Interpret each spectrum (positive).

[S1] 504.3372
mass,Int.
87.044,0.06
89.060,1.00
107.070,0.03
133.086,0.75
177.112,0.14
[M+NH4]+ of C22H46O11; a weak lead is OCCOCCOCCOCCOCCCCOCCOCCOCCOCCOCCO or something close to it. Likely class: Organooxygen compounds. Retention time: 740 s.
Possible structures for C22H46O11 [M+NH4]+ (probability): CCOCCOCCOCCOCCOCCOCCOCCOCCOCCOCCO, p=30%; OCCOCCOCCOCCOCCCCOCCOCCOCCOCCOCCO, p=3%; something else, p=67%
Peak formulas, by exact mass: 87.044 C4H7O2+; 89.060 C4H9O2+; 133.086 C6H13O3+; 177.112 C8H17O4+

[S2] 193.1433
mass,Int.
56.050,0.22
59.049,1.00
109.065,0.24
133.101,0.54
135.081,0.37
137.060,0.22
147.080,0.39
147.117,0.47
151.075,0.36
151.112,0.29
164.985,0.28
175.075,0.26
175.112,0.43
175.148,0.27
The ion is C9H21O4+. This scan alone may not settle the call. Retention time: 730 s.

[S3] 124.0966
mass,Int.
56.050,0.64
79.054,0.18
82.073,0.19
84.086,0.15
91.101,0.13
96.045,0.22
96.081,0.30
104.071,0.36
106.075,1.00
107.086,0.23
No confident match or formula. Retention time: 731 s.

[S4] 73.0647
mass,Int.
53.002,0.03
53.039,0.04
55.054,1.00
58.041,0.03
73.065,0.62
C4H9O+; most likely C4H8O as [M+H]+. No structure assigned. Likely class: Organooxygen compounds. Retention time: 730 s.
Possible structures for C4H8O [M+H]+ (probability): Butanone, CCC(C)=O, p=47%; 2-methylpropanal, CC(C)C=O, p=11%; something else, p=42%
Peak formulas, by exact mass: 55.054 C4H7+ loss of H2O; 73.065 C4H9O+ (precursor)

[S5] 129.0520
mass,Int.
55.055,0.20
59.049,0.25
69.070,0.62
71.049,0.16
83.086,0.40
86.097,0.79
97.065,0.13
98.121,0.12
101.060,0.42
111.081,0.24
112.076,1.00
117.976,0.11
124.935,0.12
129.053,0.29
By mass alone: 59.049 C3H7O+. Retention time: 741 s.

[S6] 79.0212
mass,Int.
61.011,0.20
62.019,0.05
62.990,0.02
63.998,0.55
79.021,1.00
Best structure, with high confidence: Dimethyl sulfoxide, C[S+](C)[O-] (C2H6OS, [M+H]+). Retention time: 740 s.
Possible structures for C2H6OS [M+H]+ (probability): Dimethyl sulfoxide, C[S+](C)[O-], p=90%; something else, p=10%
Peak formulas, by exact mass: 61.011 C2H5S+ loss of H2O; 79.021 C2H7OS+ (precursor)

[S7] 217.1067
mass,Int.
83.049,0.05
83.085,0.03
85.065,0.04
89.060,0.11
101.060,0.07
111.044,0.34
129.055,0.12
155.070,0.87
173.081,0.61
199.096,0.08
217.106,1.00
[M+H]+ of C10H16O5; a weak lead is Lactone G (AA-DEG), O=C1CCCCC(=O)OCCOCCO1 or something close to it. Retention time: 731 s.
Possible structures for C10H16O5 [M+H]+ (probability): Lactone G (AA-DEG), O=C1CCCCC(=O)OCCOCCO1, p=48%; something else, p=52%
Peak formulas, by exact mass: 83.049 C5H7O+; 85.065 C5H9O+; 89.060 C4H9O2+; 101.060 C5H9O2+; 111.044 C6H7O2+; 129.055 C6H9O3+ loss of C4H8O2; 155.070 C8H11O3+ loss of C2H6O2; 173.081 C8H13O4+ loss of C2H4O; 199.096 C10H15O4+ loss of H2O; 217.106 C10H17O5+ (precursor)

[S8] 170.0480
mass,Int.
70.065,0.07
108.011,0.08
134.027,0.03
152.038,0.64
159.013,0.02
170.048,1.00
Tentatively 2-(2-hydroxyethylamino)ethanesulfonic acid, O=S(=O)(O)CCNCCO (C4H11NO4S, [M+H]+). Likely class: Organic sulfonic acids and derivatives. Retention time: 741 s.
Possible structures for C4H11NO4S [M+H]+ (probability): 2-(2-hydroxyethylamino)ethanesulfonic acid, O=S(=O)(O)CCNCCO, p=58%; something else, p=42%
Peak formulas, by exact mass: 70.065 C4H8N+ loss of H4O4S; 108.011 C2H6NO2S+ loss of C2H6O2; 134.027 C4H8NO2S+ loss of 2 H2O; 152.038 C4H10NO3S+ loss of H2O; 170.048 C4H12NO4S+ (precursor)

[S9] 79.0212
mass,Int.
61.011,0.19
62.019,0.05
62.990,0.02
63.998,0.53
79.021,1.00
Best structure, with high confidence: Dimethyl sulfoxide, C[S+](C)[O-] (C2H6OS, [M+H]+). Retention time: 729 s.
Possible structures for C2H6OS [M+H]+ (probability): Dimethyl sulfoxide, C[S+](C)[O-], p=90%; something else, p=10%
Peak formulas, by exact mass: 61.011 C2H5S+ loss of H2O; 79.021 C2H7OS+ (precursor)

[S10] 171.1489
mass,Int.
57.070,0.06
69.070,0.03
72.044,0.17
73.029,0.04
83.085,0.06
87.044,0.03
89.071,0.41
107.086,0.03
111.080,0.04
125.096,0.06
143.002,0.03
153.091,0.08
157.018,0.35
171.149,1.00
[M+H]+ of C9H18N2O; a weak lead is 3-Cyclohexyl-1,1-dimethylurea, CN(C)C(=O)NC1CCCCC1 or something close to it. Retention time: 729 s.
Possible structures for C9H18N2O [M+H]+ (probability): 3-Cyclohexyl-1,1-dimethylurea, CN(C)C(=O)NC1CCCCC1, p=29%; something else, p=71%
Peak formulas, by exact mass: 57.070 C4H9+; 69.070 C5H9+; 72.044 C3H6NO+ loss of C6H13N; 83.085 C6H11+ loss of C3H8N2O; 89.071 C3H9N2O+ loss of C6H10; 107.086 C8H11+ loss of CH8N2O; 111.080 C7H11O+ loss of C2H8N2; 125.096 C8H13O+ loss of CH6N2; 171.149 C9H19N2O+ (precursor)

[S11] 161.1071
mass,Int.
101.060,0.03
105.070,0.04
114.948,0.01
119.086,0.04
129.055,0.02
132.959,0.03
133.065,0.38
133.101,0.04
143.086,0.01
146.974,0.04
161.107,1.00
Best ion formula, uncertain: C10H13N2+. This scan alone may not settle the call. Retention time: 741 s.

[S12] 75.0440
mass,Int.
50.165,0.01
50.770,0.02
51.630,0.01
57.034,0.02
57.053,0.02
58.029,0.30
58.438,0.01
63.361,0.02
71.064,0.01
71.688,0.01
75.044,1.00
C3H7O2+; most likely C3H6O2 as [M+H]+. No structure assigned. Retention time: 740 s.

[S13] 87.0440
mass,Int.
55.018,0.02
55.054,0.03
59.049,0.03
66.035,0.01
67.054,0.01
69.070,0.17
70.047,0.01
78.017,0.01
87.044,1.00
Best ion formula, uncertain: C4H7O2+. May be an in-source fragment. Retention time: 732 s.

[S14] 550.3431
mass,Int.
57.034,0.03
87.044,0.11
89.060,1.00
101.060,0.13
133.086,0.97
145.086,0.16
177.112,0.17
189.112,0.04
[M+NH4]+ of C23H48O13; a weak lead is OCCOCCOCCOCC(COCCOCCO)(COCCOCCO)COCCOCCO or something close to it. Retention time: 736 s.
Peak formulas, by exact mass: 87.044 C4H7O2+; 89.060 C4H9O2+; 101.060 C5H9O2+; 133.086 C6H13O3+; 145.086 C7H13O3+; 177.112 C8H17O4+

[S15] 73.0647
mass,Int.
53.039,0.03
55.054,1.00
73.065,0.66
C4H9O+; most likely C4H8O as [M+H]+. No structure assigned. Likely class: Organooxygen compounds. Retention time: 742 s.
Possible structures for C4H8O [M+H]+ (probability): Butanone, CCC(C)=O, p=47%; 2-methylpropanal, CC(C)C=O, p=11%; something else, p=42%
Peak formulas, by exact mass: 55.054 C4H7+ loss of H2O; 73.065 C4H9O+ (precursor)

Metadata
Acquired on: Q Exactive HF
Study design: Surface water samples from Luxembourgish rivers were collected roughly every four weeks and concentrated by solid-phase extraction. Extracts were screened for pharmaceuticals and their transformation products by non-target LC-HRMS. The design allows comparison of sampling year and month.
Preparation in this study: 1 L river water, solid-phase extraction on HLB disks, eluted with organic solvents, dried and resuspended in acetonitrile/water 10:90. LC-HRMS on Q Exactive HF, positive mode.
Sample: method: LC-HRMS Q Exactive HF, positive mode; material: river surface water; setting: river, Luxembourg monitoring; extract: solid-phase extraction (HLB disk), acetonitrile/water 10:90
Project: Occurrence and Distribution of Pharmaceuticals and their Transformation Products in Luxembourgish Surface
